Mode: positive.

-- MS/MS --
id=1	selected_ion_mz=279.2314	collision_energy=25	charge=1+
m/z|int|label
80.948|55|
81.070|18|C6H9+
90.977|8|
93.070|8|C7H9+
95.086|19|C7H11+
97.065|5|C6H9O+
107.086|10|C8H11+
109.101|12|C8H13+
119.085|5|C9H11+
121.101|16|C9H13+
123.117|8|C9H15+
131.085|5|C10H11+
133.101|5|C10H13+
135.080|7|C9H11O+
135.117|9|C10H15+
137.132|5|C10H17+
141.127|8|C9H17O+
149.023|73|
149.096|7|C10H13O+
149.133|5|C11H17+
155.143|6|C10H19O+
159.117|5|
161.132|5|C12H17+
173.133|5|
219.211|6|C16H27+ loss of C2H4O2
243.211|15|C18H27+ loss of 2 H2O
261.221|21|C18H29O+ loss of H2O
279.231|100|precursor
Composition C18H31O2+; not identified further. Class: Fatty Acyls. Confidence 1.00. Retention 15.5 min.

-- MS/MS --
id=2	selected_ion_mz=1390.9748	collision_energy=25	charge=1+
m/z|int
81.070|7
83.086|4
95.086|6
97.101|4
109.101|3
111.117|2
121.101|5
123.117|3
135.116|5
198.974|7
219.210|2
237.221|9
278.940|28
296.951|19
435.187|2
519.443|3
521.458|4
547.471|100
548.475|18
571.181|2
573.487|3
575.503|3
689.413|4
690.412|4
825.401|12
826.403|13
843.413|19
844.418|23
Small ions: 95.086 C7H11+, 81.070 C6H9+. Retention 15.4 min.

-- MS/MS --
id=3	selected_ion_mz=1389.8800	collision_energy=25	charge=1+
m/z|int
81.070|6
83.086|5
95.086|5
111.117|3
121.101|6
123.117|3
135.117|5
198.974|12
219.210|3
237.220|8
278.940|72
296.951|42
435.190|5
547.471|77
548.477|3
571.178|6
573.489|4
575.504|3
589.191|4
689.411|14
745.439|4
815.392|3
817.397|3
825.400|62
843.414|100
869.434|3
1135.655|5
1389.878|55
Small ions: 121.101 C9H13+, 95.086 C7H11+, 83.086 C6H11+, 81.070 C6H9+. Retention 15.4 min.

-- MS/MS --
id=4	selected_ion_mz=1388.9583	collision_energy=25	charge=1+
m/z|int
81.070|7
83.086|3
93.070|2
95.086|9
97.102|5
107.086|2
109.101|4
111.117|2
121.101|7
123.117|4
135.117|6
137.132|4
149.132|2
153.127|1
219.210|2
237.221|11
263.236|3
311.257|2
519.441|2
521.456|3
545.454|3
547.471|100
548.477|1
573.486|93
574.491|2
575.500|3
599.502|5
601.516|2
Tentative composition C75H140NO17P2+. This ion alone may not settle the call. Some main peaks are unassigned, so the spectrum may be mixed. Retention 15.6 min.

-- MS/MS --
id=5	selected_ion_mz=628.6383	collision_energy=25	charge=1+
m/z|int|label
250.252|2|
262.252|2|
264.268|100|C18H34N+
278.284|31|C19H36N+
292.299|8|C20H38N+
382.404|2|
411.347|2|
628.639|16|precursor
Tentative composition C43H82NO+. Class: Sphingolipids. Confidence 0.75. Retention 15.5 min.

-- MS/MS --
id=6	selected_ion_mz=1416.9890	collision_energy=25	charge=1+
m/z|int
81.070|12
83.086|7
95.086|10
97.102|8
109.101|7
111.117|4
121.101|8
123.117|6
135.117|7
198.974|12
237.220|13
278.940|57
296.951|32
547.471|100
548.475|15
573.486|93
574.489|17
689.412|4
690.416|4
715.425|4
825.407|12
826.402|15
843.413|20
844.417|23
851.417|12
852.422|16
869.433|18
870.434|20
Small ions: 135.117 C10H15+, 123.117 C9H15+, 121.101 C9H13+, 109.101 C8H13+, 97.102 C7H13+, 95.086 C7H11+, 83.086 C6H11+, 81.070 C6H9+. The spectrum may be mixed. Retention 15.5 min.

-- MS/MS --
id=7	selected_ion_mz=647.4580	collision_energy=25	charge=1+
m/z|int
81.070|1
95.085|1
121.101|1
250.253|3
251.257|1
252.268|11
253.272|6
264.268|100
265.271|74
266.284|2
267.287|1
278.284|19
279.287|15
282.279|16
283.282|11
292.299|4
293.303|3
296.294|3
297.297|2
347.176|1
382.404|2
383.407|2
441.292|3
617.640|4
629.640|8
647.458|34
Tentative composition C42H64O3P+. This scan alone may not settle the call. Some main peaks are unassigned, so the spectrum may be mixed. The spectrum may be mixed. Retention 15.6 min.

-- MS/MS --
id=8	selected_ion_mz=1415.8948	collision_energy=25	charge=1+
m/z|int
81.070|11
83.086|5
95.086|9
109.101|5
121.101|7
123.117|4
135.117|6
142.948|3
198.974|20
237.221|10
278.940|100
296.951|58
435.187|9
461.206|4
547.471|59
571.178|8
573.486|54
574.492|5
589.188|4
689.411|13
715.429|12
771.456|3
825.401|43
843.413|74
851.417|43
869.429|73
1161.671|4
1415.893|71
Small ions: 135.117 C10H15+, 121.101 C9H13+, 95.086 C7H11+, 81.070 C6H9+. Retention 15.5 min.

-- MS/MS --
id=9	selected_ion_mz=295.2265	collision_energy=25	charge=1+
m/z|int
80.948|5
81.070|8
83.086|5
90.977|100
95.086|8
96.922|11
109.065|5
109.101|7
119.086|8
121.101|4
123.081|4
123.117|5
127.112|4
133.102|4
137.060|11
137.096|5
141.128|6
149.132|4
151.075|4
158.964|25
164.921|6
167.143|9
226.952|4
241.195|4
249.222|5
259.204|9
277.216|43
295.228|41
Likely formula C18H30O3 ([M+H]+, ion C18H31O3+). Some main peaks are unassigned, so the spectrum may be mixed. Retention 15.4 min.

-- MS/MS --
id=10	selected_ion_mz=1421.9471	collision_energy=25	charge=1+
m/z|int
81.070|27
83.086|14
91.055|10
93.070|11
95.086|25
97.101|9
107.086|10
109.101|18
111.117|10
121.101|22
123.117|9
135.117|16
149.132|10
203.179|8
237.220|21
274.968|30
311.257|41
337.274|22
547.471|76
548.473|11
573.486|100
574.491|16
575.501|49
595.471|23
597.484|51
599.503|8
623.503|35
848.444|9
Small ions: 149.132 C11H17+, 135.117 C10H15+, 123.117 C9H15+, 121.101 C9H13+, 111.117 C8H15+, 109.101 C8H13+, 107.086 C8H11+, 97.101 C7H13+, 95.086 C7H11+, 93.070 C7H9+, 91.055 C7H7+, 83.086 C6H11+, 81.070 C6H9+. Retention 15.5 min.

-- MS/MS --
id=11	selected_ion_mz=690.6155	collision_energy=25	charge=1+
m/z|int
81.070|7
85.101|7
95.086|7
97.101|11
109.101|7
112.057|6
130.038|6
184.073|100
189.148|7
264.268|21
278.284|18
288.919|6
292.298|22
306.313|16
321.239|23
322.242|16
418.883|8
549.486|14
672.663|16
Small ions: 97.101 C7H13+, 95.086 C7H11+, 85.101 C6H13+, 81.070 C6H9+. Formula candidates: C40H85NO5P+ (score 0.19, explains 48%). Retention 15.4 min.

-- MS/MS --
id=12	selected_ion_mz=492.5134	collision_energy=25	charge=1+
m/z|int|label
81.070|1|C6H9+
83.086|1|C6H11+
85.102|1|C6H13+
90.977|1|
95.086|2|C7H11+
97.102|1|C7H13+
102.128|2|C6H16N+
109.101|1|C8H13+
111.117|1|
125.133|1|
204.235|1|
213.840|1|
220.934|3|
236.237|2|C16H30N+
239.237|2|C16H31O+
254.284|20|C17H36N+
256.263|3|C16H34NO+
264.269|2|C18H34N+
288.921|7|
349.981|1|
474.468|3|
492.513|100|precursor
Tentative composition C33H66NO+. Confidence 0.57. Retention 15.4 min.
Candidates for C33H65NO [M+H]+, with the chance of each: 16% CCCCCCCCC=CCCCCCCCNC(=O)CCCCCCCCCCCCCCC (in silico); 84% something else

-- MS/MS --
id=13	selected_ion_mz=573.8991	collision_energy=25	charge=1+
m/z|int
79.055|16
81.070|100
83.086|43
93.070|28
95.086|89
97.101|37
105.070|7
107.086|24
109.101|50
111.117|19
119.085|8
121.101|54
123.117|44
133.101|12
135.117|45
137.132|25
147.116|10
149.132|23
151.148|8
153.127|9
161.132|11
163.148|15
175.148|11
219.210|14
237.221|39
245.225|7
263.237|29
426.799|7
Small ions: 163.148 C12H19+, 161.132 C12H17+, 153.127 C10H17O+, 151.148 C11H19+, 149.132 C11H17+, 147.116 C11H15+, 137.132 C10H17+, 135.117 C10H15+, 133.101 C10H13+, 123.117 C9H15+, 121.101 C9H13+, 119.085 C9H11+, 111.117 C8H15+, 109.101 C8H13+, 107.086 C8H11+, 105.070 C8H9+, 97.101 C7H13+, 95.086 C7H11+, 93.070 C7H9+, 83.086 C6H11+, 81.070 C6H9+, 79.055 C6H7+. The spectrum may be mixed. Retention 15.5 min.

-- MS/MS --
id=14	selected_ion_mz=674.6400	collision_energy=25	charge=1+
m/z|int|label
278.284|1|C19H36N+
292.299|3|
306.315|2|C21H40N+
674.640|100|precursor
Composition C42H85NNaO3+; not identified further. This ion alone may not settle the call. Confidence 0.98. Retention 15.5 min.

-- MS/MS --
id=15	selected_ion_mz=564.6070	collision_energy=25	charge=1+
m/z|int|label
85.102|4|C6H13+
89.060|1|
133.085|1|
256.266|2|
266.284|1|
284.294|100|C18H38NO+
564.607|34|precursor
Tentative composition C38H78NO+. Confidence 0.59. Retention 15.5 min.
Candidates for C38H77NO [M+H]+, with the chance of each: 10% CCCCCCCCCCCCCCCCCCCCNC(=O)CCCCCCCCCCCCCCCCC (in silico); 90% something else

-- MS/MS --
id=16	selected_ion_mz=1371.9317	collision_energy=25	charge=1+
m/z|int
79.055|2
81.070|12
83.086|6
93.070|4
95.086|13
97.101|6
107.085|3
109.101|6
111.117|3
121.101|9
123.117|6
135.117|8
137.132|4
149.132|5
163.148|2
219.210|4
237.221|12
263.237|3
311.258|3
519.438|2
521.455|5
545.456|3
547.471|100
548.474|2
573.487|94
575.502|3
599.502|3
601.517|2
Tentative composition C75H137O17P2+. This ion alone may not settle the call. Some main peaks are unassigned, so the spectrum may be mixed. Retention 15.6 min.

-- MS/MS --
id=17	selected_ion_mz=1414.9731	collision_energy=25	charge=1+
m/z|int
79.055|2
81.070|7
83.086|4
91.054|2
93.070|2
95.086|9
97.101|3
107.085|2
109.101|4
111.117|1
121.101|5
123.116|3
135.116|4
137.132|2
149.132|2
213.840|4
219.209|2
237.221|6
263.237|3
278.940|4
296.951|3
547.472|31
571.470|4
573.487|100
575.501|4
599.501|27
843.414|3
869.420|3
Tentative composition C77H142NO17P2+. Some main peaks are unassigned, so the spectrum may be mixed. Retention 15.6 min.

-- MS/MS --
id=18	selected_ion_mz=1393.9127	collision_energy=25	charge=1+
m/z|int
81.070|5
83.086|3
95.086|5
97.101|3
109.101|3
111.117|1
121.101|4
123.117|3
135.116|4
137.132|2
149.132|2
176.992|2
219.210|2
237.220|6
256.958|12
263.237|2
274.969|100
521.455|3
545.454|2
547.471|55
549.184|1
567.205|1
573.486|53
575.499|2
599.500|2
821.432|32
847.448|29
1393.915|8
Tentatively the lipid CL 66:5 (C75H136O17P2, [M+Na]+). Some main peaks are unassigned, so the spectrum may be mixed. Retention 15.6 min.

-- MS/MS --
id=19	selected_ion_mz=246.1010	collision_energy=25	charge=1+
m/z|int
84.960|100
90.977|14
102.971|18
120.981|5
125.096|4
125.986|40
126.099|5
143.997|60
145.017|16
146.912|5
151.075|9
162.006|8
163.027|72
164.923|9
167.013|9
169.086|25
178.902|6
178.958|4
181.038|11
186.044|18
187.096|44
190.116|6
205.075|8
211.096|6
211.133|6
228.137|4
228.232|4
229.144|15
Likely calcium adduct ion: CaC9H20NO4+. This scan alone may not settle the call. Confidence 0.84. Retention 15.5 min.

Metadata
Sample origin: Homo sapiens
Mass spectrometer: ABI Sciex 6600 TripleTOF
Genotype: wild type
Strain: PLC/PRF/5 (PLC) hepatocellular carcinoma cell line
Material: Cultured cells
Run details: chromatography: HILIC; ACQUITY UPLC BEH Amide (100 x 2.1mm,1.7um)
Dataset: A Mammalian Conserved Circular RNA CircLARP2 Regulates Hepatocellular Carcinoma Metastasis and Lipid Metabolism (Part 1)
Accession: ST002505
